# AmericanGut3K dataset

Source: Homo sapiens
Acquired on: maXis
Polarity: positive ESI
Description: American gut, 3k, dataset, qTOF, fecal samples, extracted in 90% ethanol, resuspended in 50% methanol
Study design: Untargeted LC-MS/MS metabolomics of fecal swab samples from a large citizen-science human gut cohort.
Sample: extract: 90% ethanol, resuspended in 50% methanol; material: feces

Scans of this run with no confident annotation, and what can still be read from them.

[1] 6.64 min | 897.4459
mz 119.0846 intensity 20 C9H11+; mz 131.0869 intensity 23; mz 133.0827 intensity 14; mz 161.1351 intensity 15; mz 171.1174 intensity 21 C13H15+; mz 175.1494 intensity 20; mz 265.1957 intensity 14 C20H25+; mz 279.2104 intensity 15 C21H27+; mz 395.2932 intensity 18; mz 396.2993 intensity 17; mz 537.3195 intensity 48 C31H46NaO6+; mz 538.3272 intensity 15; mz 595.3685 intensity 16; mz 597.3286 intensity 26 C31H49O11+; mz 597.3667 intensity 16; mz 598.3466 intensity 26 C33H51NaO8+•; mz 655.3767 intensity 14 C36H56NaO9+; mz 657.3565 intensity 54 C35H54NaO10+; mz 658.3691 intensity 28 C35H55NaO10+•; mz 715.4004 intensity 21; mz 717.3864 intensity 33; mz 775.4142 intensity 17 C38H63O16+; mz 777.4028 intensity 71; mz 778.4117 intensity 20; mz 816.4362 intensity 22; mz 835.4520 intensity 14; mz 837.4209 intensity 106 C41H66NaO16+; mz 838.4289 intensity 61; mz 839.4362 intensity 15; mz 893.5005 intensity 32; mz 893.5772 intensity 46; mz 894.4863 intensity 44; mz 894.5836 intensity 39; mz 895.4687 intensity 251; mz 895.5777 intensity 33; mz 897.4468 intensity 999 precursor
Tentative composition C43H70NaO18+. A better scan would help confirm this. Estimated probability 0.70.

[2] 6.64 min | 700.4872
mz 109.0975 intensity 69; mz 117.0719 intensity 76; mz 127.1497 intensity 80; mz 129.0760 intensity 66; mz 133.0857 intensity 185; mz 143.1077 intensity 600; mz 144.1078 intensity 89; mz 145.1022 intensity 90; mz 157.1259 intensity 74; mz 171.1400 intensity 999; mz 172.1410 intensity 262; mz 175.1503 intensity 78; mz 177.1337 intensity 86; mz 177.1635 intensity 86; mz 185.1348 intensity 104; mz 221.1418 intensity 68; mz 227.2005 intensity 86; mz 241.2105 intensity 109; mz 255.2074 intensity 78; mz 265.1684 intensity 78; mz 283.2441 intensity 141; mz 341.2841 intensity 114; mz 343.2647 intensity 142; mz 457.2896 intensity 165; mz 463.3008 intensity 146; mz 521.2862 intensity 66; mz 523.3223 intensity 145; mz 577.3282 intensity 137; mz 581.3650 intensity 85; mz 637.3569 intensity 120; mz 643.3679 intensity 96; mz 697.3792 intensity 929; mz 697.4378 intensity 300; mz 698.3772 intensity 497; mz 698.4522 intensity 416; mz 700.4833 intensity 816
Tentative composition C34H70NO13+. A better scan would help confirm this. Much of the strong signal is not assigned to this ion.

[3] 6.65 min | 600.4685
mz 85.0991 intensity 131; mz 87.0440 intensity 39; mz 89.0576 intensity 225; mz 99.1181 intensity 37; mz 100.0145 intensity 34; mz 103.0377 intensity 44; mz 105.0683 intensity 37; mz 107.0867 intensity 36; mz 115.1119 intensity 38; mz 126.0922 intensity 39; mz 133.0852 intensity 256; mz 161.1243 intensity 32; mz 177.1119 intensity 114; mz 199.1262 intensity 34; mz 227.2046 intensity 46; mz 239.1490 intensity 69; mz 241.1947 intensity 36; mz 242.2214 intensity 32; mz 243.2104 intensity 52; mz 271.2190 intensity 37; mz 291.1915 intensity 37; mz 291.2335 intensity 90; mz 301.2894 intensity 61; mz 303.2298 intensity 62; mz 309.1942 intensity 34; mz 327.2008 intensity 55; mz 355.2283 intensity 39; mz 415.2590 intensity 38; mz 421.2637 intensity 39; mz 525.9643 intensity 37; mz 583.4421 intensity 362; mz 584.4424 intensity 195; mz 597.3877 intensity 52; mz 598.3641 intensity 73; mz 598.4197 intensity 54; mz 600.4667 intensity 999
Tentatively Polidocanol, CCCCCCCCCCCCOCCOCCOCCOCCOCCOCCOCCOCCOCCO or a related isomer (C30H62O10, [M+NH4]+).

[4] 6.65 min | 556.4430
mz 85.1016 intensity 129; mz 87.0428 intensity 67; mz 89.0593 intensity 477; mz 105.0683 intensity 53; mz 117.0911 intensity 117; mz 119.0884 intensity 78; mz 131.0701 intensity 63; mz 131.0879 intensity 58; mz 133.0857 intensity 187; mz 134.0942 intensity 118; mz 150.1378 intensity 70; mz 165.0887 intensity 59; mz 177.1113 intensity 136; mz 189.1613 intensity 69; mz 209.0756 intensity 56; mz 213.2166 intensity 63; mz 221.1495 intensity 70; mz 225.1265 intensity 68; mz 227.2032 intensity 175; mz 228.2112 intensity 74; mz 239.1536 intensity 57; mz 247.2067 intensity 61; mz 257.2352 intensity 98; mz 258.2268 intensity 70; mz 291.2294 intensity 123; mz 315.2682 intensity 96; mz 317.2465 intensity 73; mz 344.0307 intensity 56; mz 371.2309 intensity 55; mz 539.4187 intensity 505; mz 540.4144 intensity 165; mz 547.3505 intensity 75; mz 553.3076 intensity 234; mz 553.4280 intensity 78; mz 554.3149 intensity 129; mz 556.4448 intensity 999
Ion C28H62NO9+, likely [M+NH4]+ of C28H58O9; structure open.

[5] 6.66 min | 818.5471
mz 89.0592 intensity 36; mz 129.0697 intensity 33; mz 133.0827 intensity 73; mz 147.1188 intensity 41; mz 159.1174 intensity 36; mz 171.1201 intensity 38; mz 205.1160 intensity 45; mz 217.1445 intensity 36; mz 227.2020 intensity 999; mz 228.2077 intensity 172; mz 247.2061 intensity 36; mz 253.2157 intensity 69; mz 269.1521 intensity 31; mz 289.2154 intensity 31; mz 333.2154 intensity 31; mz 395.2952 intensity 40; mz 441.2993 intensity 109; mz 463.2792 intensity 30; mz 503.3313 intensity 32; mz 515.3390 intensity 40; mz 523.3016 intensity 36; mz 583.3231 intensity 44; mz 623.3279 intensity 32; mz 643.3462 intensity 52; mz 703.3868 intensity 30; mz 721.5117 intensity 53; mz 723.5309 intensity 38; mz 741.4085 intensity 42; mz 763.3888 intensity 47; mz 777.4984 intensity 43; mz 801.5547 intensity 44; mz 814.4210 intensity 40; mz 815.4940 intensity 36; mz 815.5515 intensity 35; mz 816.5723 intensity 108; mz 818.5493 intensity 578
The ion is C39H80NO16+. A better scan would help confirm this.

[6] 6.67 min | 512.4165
mz 85.1012 intensity 104 C6H13+; mz 89.0600 intensity 715 C4H9O2+; mz 117.0933 intensity 101; mz 129.0731 intensity 51; mz 133.0865 intensity 199; mz 155.0990 intensity 51; mz 161.1304 intensity 85; mz 170.1948 intensity 50; mz 175.1472 intensity 112 C13H19+; mz 177.0930 intensity 61; mz 177.1136 intensity 188 C11H15NO+•; mz 177.1622 intensity 85; mz 199.1377 intensity 53; mz 206.1294 intensity 56; mz 221.1412 intensity 59; mz 227.1975 intensity 154; mz 241.2287 intensity 64; mz 257.2497 intensity 145; mz 289.7761 intensity 54; mz 301.2729 intensity 101; mz 305.2482 intensity 73; mz 307.2684 intensity 50; mz 318.2081 intensity 68; mz 327.2036 intensity 169; mz 361.3143 intensity 59; mz 430.7679 intensity 50; mz 437.2413 intensity 67; mz 439.2464 intensity 50; mz 459.2951 intensity 53; mz 487.3358 intensity 56; mz 494.3685 intensity 56; mz 495.3896 intensity 999 C26H55O8+; mz 496.3898 intensity 277; mz 497.3972 intensity 51; mz 509.3116 intensity 81; mz 512.4166 intensity 719 precursor
Ion C26H58NO8+, likely [M+NH4]+ of C26H54O8; structure open. A better scan would help confirm this. Estimated probability 0.70.
Possible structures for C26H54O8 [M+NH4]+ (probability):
24% Dodecylheptaglycol, CCCCCCCCCCCCOCCOCCOCCOCCOCCOCCOCCO
76% not listed

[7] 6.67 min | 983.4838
mz 129.0735 intensity 30; mz 131.0838 intensity 52; mz 133.1026 intensity 33; mz 157.1046 intensity 33; mz 159.1193 intensity 26; mz 175.1476 intensity 30 C13H19+; mz 277.1990 intensity 26 C14H29O5+; mz 305.2359 intensity 28; mz 503.3074 intensity 39 C22H47O12+; mz 563.3357 intensity 41; mz 623.3411 intensity 54; mz 625.3502 intensity 26; mz 681.3995 intensity 61; mz 683.3808 intensity 63; mz 741.4151 intensity 45 C40H62NaO11+; mz 743.4032 intensity 98; mz 744.3822 intensity 27; mz 744.4099 intensity 30; mz 801.4357 intensity 27; mz 802.4394 intensity 42; mz 803.4233 intensity 119; mz 804.4274 intensity 38; mz 861.4528 intensity 37; mz 863.4433 intensity 90; mz 864.4537 intensity 51 C45H68O16+•; mz 921.4901 intensity 35; mz 922.4731 intensity 36; mz 923.4631 intensity 151; mz 924.4611 intensity 113 C45H73NaO18+•; mz 925.4902 intensity 41; mz 979.4951 intensity 40; mz 979.5538 intensity 53; mz 980.5083 intensity 43; mz 981.5060 intensity 377; mz 981.6259 intensity 119; mz 983.4849 intensity 999 precursor
Tentative composition C47H76NaO20+. A better scan would help confirm this. Estimated probability 0.79.

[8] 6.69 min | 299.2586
mz 79.0540 intensity 20 C6H7+; mz 81.0691 intensity 117 C6H9+; mz 83.0851 intensity 71 C6H11+; mz 95.0842 intensity 50; mz 97.1008 intensity 125 C7H13+; mz 105.0674 intensity 23; mz 107.0843 intensity 35 C8H11+; mz 109.0990 intensity 67; mz 111.1172 intensity 73 C8H15+; mz 119.0856 intensity 28 C9H11+; mz 123.1155 intensity 56; mz 125.1324 intensity 57 C9H17+; mz 133.1014 intensity 24; mz 139.1474 intensity 29 C10H19+; mz 141.1269 intensity 272 C9H17O+; mz 142.1308 intensity 38; mz 147.1178 intensity 26; mz 153.1286 intensity 21; mz 165.1286 intensity 26; mz 167.1438 intensity 20; mz 169.1576 intensity 25 C11H21O+; mz 179.1438 intensity 27; mz 179.1755 intensity 23; mz 181.1544 intensity 30; mz 193.1600 intensity 27; mz 197.1546 intensity 22; mz 211.1695 intensity 24 C13H23O2+; mz 235.2414 intensity 34 C17H31+; mz 245.2265 intensity 89 C18H29+; mz 253.2537 intensity 207 C17H33O+; mz 254.2555 intensity 39; mz 263.2386 intensity 151; mz 264.2420 intensity 55; mz 281.2475 intensity 133 C18H33O2+; mz 282.2532 intensity 37; mz 299.2584 intensity 999 precursor
Ion C18H35O3+, likely [M+H]+ of C18H34O3; structure open. Estimated probability 0.87.
Possible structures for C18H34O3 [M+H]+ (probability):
26% 10-Oxooctadecanoic acid, CCCCCCCCC(=O)CCCCCCCCC(=O)O
5% FA 18:1+1O, CCCCCCCCC1OC1CCCCCCCC(=O)O
69% not listed

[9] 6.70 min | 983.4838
mz 121.1001 intensity 42 C9H13+; mz 129.0698 intensity 37 C10H9+; mz 131.0851 intensity 30 C10H11+; mz 133.1015 intensity 34; mz 157.1005 intensity 28 C12H13+; mz 171.1168 intensity 31 C13H15+; mz 175.1483 intensity 28 C13H19+; mz 185.1345 intensity 33; mz 225.1578 intensity 39; mz 227.2003 intensity 26 C14H27O2+; mz 267.2046 intensity 30; mz 361.2961 intensity 27 C20H41O5+; mz 503.3113 intensity 37; mz 563.3259 intensity 65 C24H51O14+; mz 621.3729 intensity 38 C36H54NaO7+; mz 623.3503 intensity 75; mz 683.3760 intensity 59 C37H56NaO10+; mz 684.3821 intensity 32 C37H57NaO10+•; mz 685.3835 intensity 32; mz 743.4020 intensity 138; mz 744.4036 intensity 51; mz 803.4214 intensity 138; mz 804.4203 intensity 35 C41H65NaO14+•; mz 863.4426 intensity 150; mz 864.4336 intensity 37; mz 902.4786 intensity 26; mz 921.4799 intensity 53 C46H74NaO17+; mz 923.4709 intensity 150; mz 924.4637 intensity 70; mz 925.4606 intensity 26; mz 926.4824 intensity 28; mz 979.5121 intensity 27; mz 980.5139 intensity 31; mz 981.5037 intensity 299; mz 981.6252 intensity 64; mz 983.4808 intensity 999 precursor
Tentative composition C47H76NaO20+. A better scan would help confirm this. Estimated probability 0.79.

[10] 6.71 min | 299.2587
mz 81.0707 intensity 62 C6H9+; mz 83.0849 intensity 80 C6H11+; mz 95.0858 intensity 71 C7H11+; mz 97.1003 intensity 137 C7H13+; mz 107.0852 intensity 67 C8H11+; mz 109.1009 intensity 51 C8H13+; mz 111.1163 intensity 81 C8H15+; mz 123.1154 intensity 98; mz 125.1313 intensity 47 C9H17+; mz 133.1003 intensity 41; mz 135.1176 intensity 30; mz 137.1327 intensity 25 C10H17+; mz 141.1277 intensity 294 C9H17O+; mz 142.1303 intensity 35; mz 147.1165 intensity 26 C11H15+; mz 151.1141 intensity 28; mz 155.1046 intensity 24; mz 161.1344 intensity 21; mz 163.1494 intensity 36; mz 165.1293 intensity 32; mz 167.1438 intensity 27 C11H19O+; mz 169.1579 intensity 36 C11H21O+; mz 175.1478 intensity 22; mz 179.1769 intensity 32; mz 181.1574 intensity 37 C12H21O+; mz 193.1598 intensity 46; mz 199.1696 intensity 30 C12H23O2+; mz 207.1758 intensity 23; mz 235.2409 intensity 31 C17H31+; mz 245.2265 intensity 126 C18H29+; mz 253.2538 intensity 160; mz 263.2360 intensity 159 C18H31O+; mz 264.2417 intensity 39; mz 281.2475 intensity 139 C18H33O2+; mz 282.2532 intensity 35; mz 299.2578 intensity 999 precursor
Ion C18H35O3+, likely [M+H]+ of C18H34O3; structure open. Likely class: Fatty Acyls. Estimated probability 0.89.
Possible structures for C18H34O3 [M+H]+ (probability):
26% 10-Oxooctadecanoic acid, CCCCCCCCC(=O)CCCCCCCCC(=O)O
5% FA 18:1+1O, CCCCCCCCC1OC1CCCCCCCC(=O)O
69% not listed

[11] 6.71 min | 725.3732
mz 87.0431 intensity 18; mz 95.0858 intensity 24 C7H11+; mz 130.0713 intensity 20; mz 131.0847 intensity 29 C10H11+; mz 133.0817 intensity 18; mz 145.1006 intensity 38 C11H13+; mz 147.1154 intensity 23; mz 158.1084 intensity 18; mz 199.1491 intensity 23; mz 205.1088 intensity 19; mz 227.2014 intensity 460 C14H27O2+; mz 283.2409 intensity 83 C21H31+; mz 284.2485 intensity 22; mz 343.2603 intensity 37; mz 365.2489 intensity 18; mz 425.2675 intensity 59 C25H38NaO4+; mz 483.3102 intensity 37 C28H44NaO5+; mz 485.2854 intensity 37 C27H42NaO6+; mz 486.2910 intensity 29; mz 543.3344 intensity 40 C25H51O12+; mz 545.3128 intensity 117 C24H49O13+; mz 546.3040 intensity 28; mz 603.3476 intensity 18; mz 605.3262 intensity 103 C31H50NaO10+; mz 606.3272 intensity 53 C29H50O13+•; mz 663.3680 intensity 57 C34H56NaO11+; mz 664.3671 intensity 23; mz 665.3501 intensity 285 C33H54NaO12+; mz 666.3525 intensity 112; mz 667.3518 intensity 19; mz 721.4645 intensity 49; mz 722.4646 intensity 40; mz 722.9670 intensity 27; mz 723.3910 intensity 220; mz 723.4722 intensity 27; mz 725.3734 intensity 999 precursor
Tentative composition C35H58NaO14+. A better scan would help confirm this. Estimated probability 0.74.

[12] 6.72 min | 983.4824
mz 119.0862 intensity 41 C9H11+; mz 131.0851 intensity 54 C10H11+; mz 135.1153 intensity 33; mz 145.1017 intensity 30 C11H13+; mz 159.1143 intensity 29; mz 161.1322 intensity 28 C12H17+; mz 183.1177 intensity 37; mz 187.1498 intensity 57; mz 249.1631 intensity 33 C19H21+; mz 563.3341 intensity 46 C33H48NaO6+; mz 623.3511 intensity 97; mz 624.3551 intensity 30; mz 681.3979 intensity 37; mz 682.4035 intensity 25; mz 683.3740 intensity 147 C37H56NaO10+; mz 684.3895 intensity 36; mz 685.3839 intensity 25; mz 743.3989 intensity 100; mz 744.4051 intensity 35; mz 801.4453 intensity 44; mz 803.4205 intensity 107; mz 804.4306 intensity 74; mz 805.4218 intensity 27; mz 861.4732 intensity 28; mz 863.4365 intensity 82; mz 864.4535 intensity 74 C45H68O16+•; mz 902.4773 intensity 25; mz 921.4799 intensity 63 C46H74NaO17+; mz 922.4936 intensity 44 C46H75NaO17+•; mz 923.4613 intensity 161; mz 924.4615 intensity 97 C45H73NaO18+•; mz 979.5206 intensity 30; mz 980.5194 intensity 42; mz 981.5001 intensity 341; mz 981.6207 intensity 67; mz 983.4842 intensity 999 precursor
Tentative composition C47H76NaO20+. A better scan would help confirm this. Estimated probability 0.79.

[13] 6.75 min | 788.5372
mz 87.0436 intensity 129 C4H7O2+; mz 89.0586 intensity 61 C4H9O2+; mz 134.0894 intensity 26; mz 163.1474 intensity 28; mz 171.1166 intensity 27; mz 175.1459 intensity 26; mz 177.1181 intensity 24; mz 185.1369 intensity 31; mz 225.1564 intensity 28; mz 227.2007 intensity 999 C14H27O2+; mz 228.2052 intensity 49; mz 245.1876 intensity 23; mz 267.2073 intensity 21; mz 307.2644 intensity 27; mz 309.2551 intensity 36; mz 310.2602 intensity 29; mz 325.2801 intensity 23; mz 326.2713 intensity 24; mz 369.2830 intensity 40; mz 429.3047 intensity 45; mz 489.3296 intensity 37; mz 609.3610 intensity 23; mz 669.3762 intensity 36; mz 670.3868 intensity 25; mz 725.3901 intensity 27; mz 729.4028 intensity 83; mz 731.4097 intensity 24; mz 733.4843 intensity 22; mz 784.4825 intensity 24; mz 784.9674 intensity 23; mz 785.4075 intensity 38; mz 785.5024 intensity 63; mz 785.9687 intensity 44; mz 786.4336 intensity 22; mz 786.5137 intensity 43; mz 788.5372 intensity 299 precursor
Tentatively CCCCCCCCCCCC(=O)OCCOCCOCCOCCOCCOCCOCCOCCOCCOCCOCCOCCOC(C)=O or a related isomer (C38H74O15, [M+NH4]+). Likely class: Fatty Acyls. Estimated probability 0.68.
Possible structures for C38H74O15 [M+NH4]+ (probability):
68% CCCCCCCCCCCC(=O)OCCOCCOCCOCCOCCOCCOCCOCCOCCOCCOCCOCCOC(C)=O
4% CCCCCCCCCCCC(=O)OCCOCCOCCOCCOCCOCCOCCOCCOCCOCCOCCOCCC(=O)OC
28% not listed

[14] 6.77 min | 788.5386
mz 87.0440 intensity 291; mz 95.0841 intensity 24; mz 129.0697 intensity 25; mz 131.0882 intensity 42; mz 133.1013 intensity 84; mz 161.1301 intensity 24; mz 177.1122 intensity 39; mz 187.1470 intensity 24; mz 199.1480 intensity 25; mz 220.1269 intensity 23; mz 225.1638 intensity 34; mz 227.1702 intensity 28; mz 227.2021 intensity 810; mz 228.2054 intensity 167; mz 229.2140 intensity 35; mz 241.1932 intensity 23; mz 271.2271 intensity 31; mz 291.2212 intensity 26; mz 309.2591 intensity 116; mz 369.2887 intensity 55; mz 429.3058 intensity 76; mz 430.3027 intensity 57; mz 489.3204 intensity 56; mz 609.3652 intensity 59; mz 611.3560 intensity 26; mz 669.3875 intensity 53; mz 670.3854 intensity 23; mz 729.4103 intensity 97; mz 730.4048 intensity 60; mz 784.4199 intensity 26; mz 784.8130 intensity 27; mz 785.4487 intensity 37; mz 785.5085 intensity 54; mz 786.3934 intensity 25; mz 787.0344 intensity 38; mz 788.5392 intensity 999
Fragments with one fitting formula: 87.0440 C4H7O2+. No formula scored well. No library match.

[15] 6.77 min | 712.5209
mz 87.0420 intensity 48; mz 89.0610 intensity 217; mz 119.0876 intensity 35; mz 133.0861 intensity 244; mz 134.0892 intensity 40; mz 146.0950 intensity 55; mz 161.1306 intensity 40; mz 177.1155 intensity 115 C11H15NO+•; mz 183.1403 intensity 89; mz 197.1546 intensity 44; mz 199.1323 intensity 204 C11H19O3+; mz 219.1270 intensity 33; mz 227.2004 intensity 329 C14H27O2+; mz 228.2062 intensity 77; mz 242.2835 intensity 67 C16H36N+; mz 245.2269 intensity 38; mz 261.2625 intensity 34; mz 263.2368 intensity 52 C18H31O+; mz 281.2486 intensity 50 C18H33O2+; mz 289.2518 intensity 38; mz 307.2622 intensity 351 C20H35O2+; mz 308.2689 intensity 176; mz 309.2768 intensity 140 C20H37O2+; mz 325.2739 intensity 999 C20H37O3+; mz 326.2751 intensity 96; mz 349.2447 intensity 37; mz 405.2490 intensity 39; mz 677.4875 intensity 49; mz 678.5001 intensity 35; mz 695.4872 intensity 52; mz 708.4528 intensity 49; mz 709.4081 intensity 85; mz 709.4574 intensity 54; mz 709.7660 intensity 43; mz 710.4393 intensity 58; mz 712.5241 intensity 882 precursor
Ion C36H74NO12+, likely [M+NH4]+ of C36H70O12; structure open. Estimated probability 0.73.
Possible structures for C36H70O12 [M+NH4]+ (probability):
16% CCCCCCC(O)CC=CCCCCCCCC(=O)OCCOCCOCCOCCOCCOCCOCCOCCOCCO (in silico)
84% not listed

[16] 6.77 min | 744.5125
mz 87.0436 intensity 224 C4H7O2+; mz 89.0578 intensity 28; mz 119.0829 intensity 24; mz 121.0996 intensity 26; mz 131.0688 intensity 30; mz 133.0836 intensity 37; mz 133.0982 intensity 26; mz 145.1020 intensity 30; mz 166.0825 intensity 23; mz 175.1467 intensity 35; mz 177.1191 intensity 36; mz 183.1718 intensity 29; mz 201.1682 intensity 22; mz 203.1794 intensity 22; mz 227.2011 intensity 999 C14H27O2+; mz 228.2055 intensity 146; mz 309.1909 intensity 20; mz 326.2869 intensity 29; mz 371.2941 intensity 23; mz 383.3023 intensity 29; mz 389.3063 intensity 24; mz 551.3497 intensity 22; mz 681.3890 intensity 22; mz 741.4687 intensity 51; mz 742.5033 intensity 21; mz 744.5081 intensity 702 precursor
Tentatively CCCCCCCCCCCC(=O)OCCOCCOCCOCCOCCOCCOCCOCCOCCOCCOCCOC(C)=O or a related isomer (C36H70O14, [M+NH4]+). Likely class: Fatty Acyls. Estimated probability 0.69.
Possible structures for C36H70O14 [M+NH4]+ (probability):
69% CCCCCCCCCCCC(=O)OCCOCCOCCOCCOCCOCCOCCOCCOCCOCCOCCOC(C)=O
31% not listed
